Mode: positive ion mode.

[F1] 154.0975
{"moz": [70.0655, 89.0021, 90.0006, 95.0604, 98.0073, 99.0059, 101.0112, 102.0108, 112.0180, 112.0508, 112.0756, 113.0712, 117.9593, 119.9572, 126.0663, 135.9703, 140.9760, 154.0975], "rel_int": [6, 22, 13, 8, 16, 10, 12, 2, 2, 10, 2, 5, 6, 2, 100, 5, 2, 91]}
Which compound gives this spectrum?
Ion C7H12N3O+, likely [M+H]+ of C7H11N3O; structure open. Estimated probability 0.80. Observed at 404 s.
Peak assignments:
- m/z 70.0655 C4H8N+ (C3H4N2O lost)
- m/z 95.0604 C5H7N2+ (C2H5NO lost)
- m/z 112.0508 C4H6N3O+ (C3H6 lost)
- m/z 113.0712 C5H9N2O+ (C2H3N lost)
- m/z 126.0663 C5H8N3O+ (C2H4 lost)
- m/z 154.0975 precursor

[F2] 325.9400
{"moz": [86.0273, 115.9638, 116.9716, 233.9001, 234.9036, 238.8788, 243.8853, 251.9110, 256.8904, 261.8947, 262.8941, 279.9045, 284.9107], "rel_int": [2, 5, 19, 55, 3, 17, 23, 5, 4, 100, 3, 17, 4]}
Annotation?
Likely inorganic or metal-containing ion. Estimated probability 0.80. Observed at 404 s.

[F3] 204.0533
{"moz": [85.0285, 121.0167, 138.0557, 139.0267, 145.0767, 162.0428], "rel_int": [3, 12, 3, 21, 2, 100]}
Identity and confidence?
Ion C8H11KN3O+, likely [M+K]+ of C8H11N3O; structure open. Likely class: Organonitrogen compounds. This ion alone may not settle the call. Estimated probability 0.84. Observed at 405 s.
Peak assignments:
- m/z 121.0167 C4H6KN2+ (C4H5NO lost)
- m/z 139.0267 C4H8KN2O+ (C4H3N lost)
- m/z 162.0428 C6H9KN3+ (C2H2O lost)

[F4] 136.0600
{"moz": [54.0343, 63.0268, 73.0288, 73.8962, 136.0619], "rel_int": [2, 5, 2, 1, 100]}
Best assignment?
Ion formula probably C4H10NO4+. A better scan would help confirm this. Observed at 406 s.

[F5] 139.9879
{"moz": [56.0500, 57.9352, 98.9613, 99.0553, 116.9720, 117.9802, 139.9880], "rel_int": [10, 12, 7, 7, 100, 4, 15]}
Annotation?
Likely inorganic or metal-containing ion. A better scan would help confirm this. Estimated probability 0.78. Observed at 407 s.

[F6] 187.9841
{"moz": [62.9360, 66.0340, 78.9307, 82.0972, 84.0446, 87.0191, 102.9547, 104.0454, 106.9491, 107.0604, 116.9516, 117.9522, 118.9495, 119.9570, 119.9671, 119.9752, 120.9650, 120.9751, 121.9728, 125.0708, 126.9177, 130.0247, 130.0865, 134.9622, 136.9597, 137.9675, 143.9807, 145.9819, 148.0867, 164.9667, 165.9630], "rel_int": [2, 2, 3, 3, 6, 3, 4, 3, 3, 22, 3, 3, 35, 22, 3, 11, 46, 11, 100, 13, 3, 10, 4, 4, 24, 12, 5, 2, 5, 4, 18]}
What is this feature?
Likely inorganic or metal-containing ion. Estimated probability 0.80. Observed at 408 s.

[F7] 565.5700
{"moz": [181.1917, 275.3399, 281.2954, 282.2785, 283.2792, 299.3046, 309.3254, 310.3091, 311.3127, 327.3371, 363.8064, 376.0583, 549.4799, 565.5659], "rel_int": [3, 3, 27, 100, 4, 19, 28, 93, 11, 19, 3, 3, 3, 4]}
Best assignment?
[M+H]+ of C36H72N2O2; probably N-[2-(hexadecanoylamino)ethyl]octadecanamide, CCCCCCCCCCCCCCCCCC(=O)NCCNC(=O)CCCCCCCCCCCCCCC or a near isomer. Likely class: Fatty Acyls. Estimated probability 0.73. Observed at 409 s.
Candidates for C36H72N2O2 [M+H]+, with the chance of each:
- 73% N-[2-(hexadecanoylamino)ethyl]octadecanamide, CCCCCCCCCCCCCCCCCC(=O)NCCNC(=O)CCCCCCCCCCCCCCC
- 27% none of these
Peak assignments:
- m/z 281.2954 C18H37N2+
- m/z 282.2785 C18H36NO+
- m/z 299.3046 C18H39N2O+
- m/z 309.3254 C20H41N2+
- m/z 310.3091 C20H40NO+
- m/z 327.3371 C20H43N2O+
- m/z 565.5659 precursor

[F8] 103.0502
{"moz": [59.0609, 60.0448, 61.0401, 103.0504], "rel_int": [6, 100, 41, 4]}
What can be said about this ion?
Likely Acetylurea, CC(=O)NC(N)=O (C3H6N2O2, [M+H]+). Estimated probability 0.80. Observed at 409 s.
Candidates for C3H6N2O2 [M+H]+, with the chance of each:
- 80% Acetylurea, CC(=O)NC(N)=O
- 20% none of these
Peak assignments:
- m/z 59.0609 C2H7N2+ (CO2 lost)
- m/z 60.0448 C2H6NO+ (HNCO lost)
- m/z 103.0504 precursor

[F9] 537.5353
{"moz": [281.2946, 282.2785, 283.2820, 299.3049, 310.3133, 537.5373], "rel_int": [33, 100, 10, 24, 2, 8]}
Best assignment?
[M+H]+ of C34H68N2O2; a weak lead is N-[2-(hexadecanoylamino)ethyl]hexadecanamide, CCCCCCCCCCCCCCCC(=O)NCCNC(=O)CCCCCCCCCCCCCCC or something close to it. Likely class: Fatty Acyls. Estimated probability 0.68. Observed at 411 s.
Candidates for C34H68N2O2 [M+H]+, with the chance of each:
- 68% N-[2-(hexadecanoylamino)ethyl]hexadecanamide, CCCCCCCCCCCCCCCC(=O)NCCNC(=O)CCCCCCCCCCCCCCC
- 32% none of these
Peak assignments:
- m/z 281.2946 C18H37N2+
- m/z 282.2785 C18H36NO+
- m/z 299.3049 C18H39N2O+
- m/z 537.5373 precursor

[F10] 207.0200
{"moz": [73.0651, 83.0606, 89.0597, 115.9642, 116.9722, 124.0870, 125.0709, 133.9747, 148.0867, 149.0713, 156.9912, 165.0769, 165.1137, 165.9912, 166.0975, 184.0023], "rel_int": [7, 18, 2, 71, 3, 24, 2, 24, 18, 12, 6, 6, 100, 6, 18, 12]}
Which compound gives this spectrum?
Unknown. Observed at 413 s.

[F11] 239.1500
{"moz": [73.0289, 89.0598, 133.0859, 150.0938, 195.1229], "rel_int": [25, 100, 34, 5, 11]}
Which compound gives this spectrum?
Likely pentaethylene glycol, OCCOCCOCCOCCOCCO (C10H22O6, [M+H]+). Likely class: Organooxygen compounds. Estimated probability 0.87. Observed at 413 s.
Candidates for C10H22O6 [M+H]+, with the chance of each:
- 87% pentaethylene glycol, OCCOCCOCCOCCOCCO
- 13% none of these
Peak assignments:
- m/z 73.0289 C3H5O2+
- m/z 89.0598 C4H9O2+
- m/z 133.0859 C6H13O3+
- m/z 195.1229 C8H19O5+ (C2H4O lost)

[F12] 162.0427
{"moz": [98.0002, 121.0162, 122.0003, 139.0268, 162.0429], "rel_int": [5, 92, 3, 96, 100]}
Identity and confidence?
Likely calcium adduct ion: CaC2H10N4O2+. Estimated probability 0.67. Observed at 413 s.

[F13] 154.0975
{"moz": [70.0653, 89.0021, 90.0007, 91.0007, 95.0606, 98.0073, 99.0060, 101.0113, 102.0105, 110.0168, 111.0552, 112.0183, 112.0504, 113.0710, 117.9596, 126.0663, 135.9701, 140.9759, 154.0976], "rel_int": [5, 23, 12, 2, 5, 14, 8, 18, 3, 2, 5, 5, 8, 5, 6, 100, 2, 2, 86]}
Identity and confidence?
Ion C7H12N3O+, likely [M+H]+ of C7H11N3O; structure open. Estimated probability 0.80. Observed at 414 s.
Peak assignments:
- m/z 70.0653 C4H8N+ (C3H4N2O lost)
- m/z 95.0606 C5H7N2+ (C2H5NO lost)
- m/z 111.0552 C5H7N2O+ (C2H5N lost)
- m/z 112.0504 C4H6N3O+ (C3H6 lost)
- m/z 113.0710 C5H9N2O+ (C2H3N lost)
- m/z 126.0663 C5H8N3O+ (C2H4 lost)
- m/z 154.0976 precursor

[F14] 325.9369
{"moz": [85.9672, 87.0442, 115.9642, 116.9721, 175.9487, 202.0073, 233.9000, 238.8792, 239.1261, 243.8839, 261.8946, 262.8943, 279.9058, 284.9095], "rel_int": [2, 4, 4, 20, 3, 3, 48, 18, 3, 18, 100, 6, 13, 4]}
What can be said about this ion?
Likely inorganic or metal-containing ion. Estimated probability 0.80. Observed at 414 s.

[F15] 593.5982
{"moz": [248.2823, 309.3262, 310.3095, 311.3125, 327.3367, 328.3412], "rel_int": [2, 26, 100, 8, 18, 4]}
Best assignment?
[M+H]+ of C38H76N2O2; probably CCCCCCCCCCCCCCCCCC(=O)NCCNC(=O)CCCCCCCCCCCCCCCCC or a near isomer. Likely class: Fatty Acyls. Estimated probability 0.75. Observed at 415 s.
Candidates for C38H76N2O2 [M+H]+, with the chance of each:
- 75% CCCCCCCCCCCCCCCCCC(=O)NCCNC(=O)CCCCCCCCCCCCCCCCC
- 25% none of these
Peak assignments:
- m/z 309.3262 C20H41N2+
- m/z 310.3095 C20H40NO+
- m/z 327.3367 C20H43N2O+

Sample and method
Source given for the study: environmental samples
Instrument: Q Exactive
Preparation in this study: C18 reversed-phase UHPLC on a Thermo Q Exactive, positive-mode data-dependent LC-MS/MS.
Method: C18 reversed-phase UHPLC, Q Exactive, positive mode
Title: EMP 500 Metabolomics
MassIVE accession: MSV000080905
